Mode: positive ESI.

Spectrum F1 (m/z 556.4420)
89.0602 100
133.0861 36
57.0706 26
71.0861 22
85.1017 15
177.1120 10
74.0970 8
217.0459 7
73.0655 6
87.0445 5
Likely Octaethylene glycol monododecyl ether, CCCCCCCCCCCCOCCOCCOCCOCCOCCOCCOCCOCCO or a close isomer (C28H58O9, [M+NH4]+). Elutes at 10.5 min.
Structure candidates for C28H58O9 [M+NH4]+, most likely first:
Octaethylene glycol monododecyl ether, CCCCCCCCCCCCOCCOCCOCCOCCOCCOCCOCCOCCO: 0.74
something else: 0.26
Peak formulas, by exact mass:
177.1120 C8H17O4+
133.0861 C6H13O3+
89.0602 C4H9O2+
87.0445 C4H7O2+
85.1017 C6H13+
73.0655 C4H9O+
71.0861 C5H11+
57.0706 C4H9+

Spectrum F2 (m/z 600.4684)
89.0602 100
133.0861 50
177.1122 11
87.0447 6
Likely Polidocanol, CCCCCCCCCCCCOCCOCCOCCOCCOCCOCCOCCOCCOCCO or a close isomer (C30H62O10, [M+NH4]+). Class: Organooxygen compounds. Elutes at 10.3 min.
Structure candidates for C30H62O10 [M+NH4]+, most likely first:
Polidocanol, CCCCCCCCCCCCOCCOCCOCCOCCOCCOCCOCCOCCOCCO: 0.88
something else: 0.12
Peak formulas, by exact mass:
177.1122 C8H17O4+
133.0861 C6H13O3+
89.0602 C4H9O2+
87.0447 C4H7O2+

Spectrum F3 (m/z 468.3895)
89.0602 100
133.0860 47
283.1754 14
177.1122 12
Likely formula C24H50O7 ([M+NH4]+, ion C24H54NO7+). Class: Organooxygen compounds. Elutes at 10.4 min.
Structure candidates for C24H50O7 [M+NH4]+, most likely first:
Hexaethylene glycol monododecyl ether, CCCCCCCCCCCCOCCOCCOCCOCCOCCOCCO: 0.38
CCCCCCCCCCC(C)OCCOCCOCCOCCOCCOCCO (in silico): 0.05
something else: 0.57
Peak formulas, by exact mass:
283.1754 C12H27O7+ (loss of C12H27N)

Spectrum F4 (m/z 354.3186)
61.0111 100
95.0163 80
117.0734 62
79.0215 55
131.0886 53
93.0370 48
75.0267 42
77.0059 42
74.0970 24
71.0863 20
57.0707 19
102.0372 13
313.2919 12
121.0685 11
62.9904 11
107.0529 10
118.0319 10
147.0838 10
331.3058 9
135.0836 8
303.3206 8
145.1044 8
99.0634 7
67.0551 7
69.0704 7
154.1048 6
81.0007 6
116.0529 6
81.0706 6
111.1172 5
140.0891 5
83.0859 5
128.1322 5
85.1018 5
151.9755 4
Fragments with one fitting formula: 111.1172 C8H15+, 83.0859 C6H11+, 74.0970 C4H12N+, 69.0704 C5H9+. Elutes at 11.2 min.

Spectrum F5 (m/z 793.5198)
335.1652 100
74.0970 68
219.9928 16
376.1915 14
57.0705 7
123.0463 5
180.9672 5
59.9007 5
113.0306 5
Fragments with one fitting formula: 74.0970 C4H12N+, 57.0705 C4H9+. Elutes at 11.2 min.

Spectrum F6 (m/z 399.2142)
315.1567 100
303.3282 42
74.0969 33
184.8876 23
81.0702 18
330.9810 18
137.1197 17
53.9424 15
Tentative composition C22H32NaO5+. Elutes at 10.6 min.

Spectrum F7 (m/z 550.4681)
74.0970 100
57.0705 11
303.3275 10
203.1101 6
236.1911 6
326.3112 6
Candidate ion formulas, none certain: C30H64NO7+ (56% of fragment height). Fragments with one fitting formula: 74.0970 C4H12N+, 57.0705 C4H9+. Elutes at 11.1 min.

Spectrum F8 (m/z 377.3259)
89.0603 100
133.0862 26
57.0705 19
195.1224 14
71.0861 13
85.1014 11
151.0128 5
Tentatively 2-[2-[2-(2-tridecoxyethoxy)ethoxy]ethoxy]ethanol, CCCCCCCCCCCCCOCCOCCOCCOCCO or a related isomer (C21H44O5, [M+H]+). Class: Organooxygen compounds. Elutes at 10.8 min.
Structure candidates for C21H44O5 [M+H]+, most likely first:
2-[2-[2-(2-tridecoxyethoxy)ethoxy]ethoxy]ethanol, CCCCCCCCCCCCCOCCOCCOCCOCCO: 0.58
something else: 0.42
Peak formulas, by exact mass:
195.1224 C8H19O5+ (loss of C13H26)
85.1014 C6H13+
71.0861 C5H11+
57.0705 C4H9+

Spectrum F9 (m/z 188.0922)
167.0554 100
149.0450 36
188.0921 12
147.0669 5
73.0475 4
Likely siloxane background ion. Elutes at 11.2 min.

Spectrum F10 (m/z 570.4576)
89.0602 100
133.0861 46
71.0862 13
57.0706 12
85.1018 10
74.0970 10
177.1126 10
Tentatively CCCCCCCCCCCCCOCCOCCOCCOCCOCCOCCOCCOCCO or a related isomer (C29H60O9, [M+NH4]+). Class: Organooxygen compounds. Elutes at 10.7 min.
Structure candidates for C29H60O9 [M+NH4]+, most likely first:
CCCCCCCCCCCCCOCCOCCOCCOCCOCCOCCOCCOCCO: 0.54
CC(C)CCCCCCCCCCOCCOCCOCCOCCOCCOCCOCCOCCO: 0.05
CCCCCCCCCCCC(C)OCCOCCOCCOCCOCCOCCOCCOCCO: 0.04
something else: 0.37
Peak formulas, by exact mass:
177.1126 C8H17O4+
133.0861 C6H13O3+
89.0602 C4H9O2+
85.1018 C6H13+
71.0862 C5H11+
57.0706 C4H9+

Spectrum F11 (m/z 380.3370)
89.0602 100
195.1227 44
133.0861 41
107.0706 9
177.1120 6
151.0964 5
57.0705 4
Tentatively 3,6,9,12-Tetraoxatetracosan-1-ol, CCCCCCCCCCCCOCCOCCOCCOCCO or a related isomer (C20H42O5, [M+NH4]+). Class: Organooxygen compounds. Elutes at 10.4 min.
Structure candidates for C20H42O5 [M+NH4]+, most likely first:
3,6,9,12-Tetraoxatetracosan-1-ol, CCCCCCCCCCCCOCCOCCOCCOCCO: 0.68
2-[2-[2-(2-dodecan-2-yloxyethoxy)ethoxy]ethoxy]ethanol, CCCCCCCCCCC(C)OCCOCCOCCOCCO: 0.09
2-[2-[2-(2-dodecan-3-yloxyethoxy)ethoxy]ethoxy]ethanol, CCCCCCCCCC(CC)OCCOCCOCCOCCO: 0.06
something else: 0.17
Peak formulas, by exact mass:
195.1227 C8H19O5+ (loss of C12H27N)
151.0964 C6H15O4+
107.0706 C4H11O3+
57.0705 C4H9+

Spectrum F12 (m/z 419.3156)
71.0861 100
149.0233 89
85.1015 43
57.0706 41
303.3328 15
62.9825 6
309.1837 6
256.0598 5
Likely formula C26H42O4 ([M+H]+, ion C26H43O4+). Class: Benzene and substituted derivatives. Elutes at 10.2 min.
Structure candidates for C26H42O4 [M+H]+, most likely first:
Diisononyl phthalate, CC(C)CCCCCCOC(=O)c1ccccc1C(=O)OCCCCCCC(C)C: 0.30
Bis(3,5,5-trimethylhexyl) phthalate, CC(CCOC(=O)c1ccccc1C(=O)OCCC(C)CC(C)(C)C)CC(C)(C)C: 0.05
bis(2,4-dimethylheptyl) benzene-1,2-dicarboxylate, CCCC(C)CC(C)COC(=O)c1ccccc1C(=O)OCC(C)CC(C)CCC: 0.03
something else: 0.62
Peak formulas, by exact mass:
149.0233 C8H5O3+
85.1015 C6H13+
71.0861 C5H11+
57.0706 C4H9+

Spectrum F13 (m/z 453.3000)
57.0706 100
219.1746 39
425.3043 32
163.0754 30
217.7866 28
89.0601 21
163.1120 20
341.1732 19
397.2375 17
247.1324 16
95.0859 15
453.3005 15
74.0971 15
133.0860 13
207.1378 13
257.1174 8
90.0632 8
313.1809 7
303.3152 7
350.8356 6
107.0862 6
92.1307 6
Tentative composition C29H41O4+. Elutes at 10.9 min.
Peak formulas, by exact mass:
453.3005 C29H41O4+ (precursor)
397.2375 C25H33O4+ (loss of C4H8)
313.1809 C20H25O3+ (loss of C9H16O)
257.1174 C16H17O3+ (loss of C13H24O)
219.1746 C15H23O+
207.1378 C13H19O2+
163.1120 C11H15O+
163.0754 C10H11O2+
107.0862 C8H11+
95.0859 C7H11+
57.0706 C4H9+

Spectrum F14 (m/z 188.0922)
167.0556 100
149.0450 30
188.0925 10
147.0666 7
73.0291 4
Likely siloxane background ion. Elutes at 11.3 min.

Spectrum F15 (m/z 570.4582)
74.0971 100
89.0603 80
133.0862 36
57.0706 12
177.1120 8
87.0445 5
Tentative composition C29H64NO9+. Class: Organooxygen compounds. Elutes at 10.9 min.
Peak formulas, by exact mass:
177.1120 C8H17O4+
133.0862 C6H13O3+
89.0603 C4H9O2+
87.0445 C4H7O2+
57.0706 C4H9+

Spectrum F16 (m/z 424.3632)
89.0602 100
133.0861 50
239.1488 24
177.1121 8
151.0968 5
Likely Laureth-5, CCCCCCCCCCCCOCCOCCOCCOCCOCCO or a close isomer (C22H46O6, [M+NH4]+). Elutes at 10.4 min.
Structure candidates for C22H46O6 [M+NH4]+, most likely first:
Laureth-5, CCCCCCCCCCCCOCCOCCOCCOCCOCCO: 0.49
CCCCCCCCCCC(C)OCCOCCOCCOCCOCCO: 0.17
CCCCCCCCCC(CC)OCCOCCOCCOCCOCCO: 0.09
CCCCCCCC(CCCC)OCCOCCOCCOCCOCCO: 0.04
something else: 0.21
Peak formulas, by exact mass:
239.1488 C10H23O6+ (loss of C12H27N)
151.0968 C6H15O4+

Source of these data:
Acquired on: Q Exactive HF
Run type: blank
Dataset: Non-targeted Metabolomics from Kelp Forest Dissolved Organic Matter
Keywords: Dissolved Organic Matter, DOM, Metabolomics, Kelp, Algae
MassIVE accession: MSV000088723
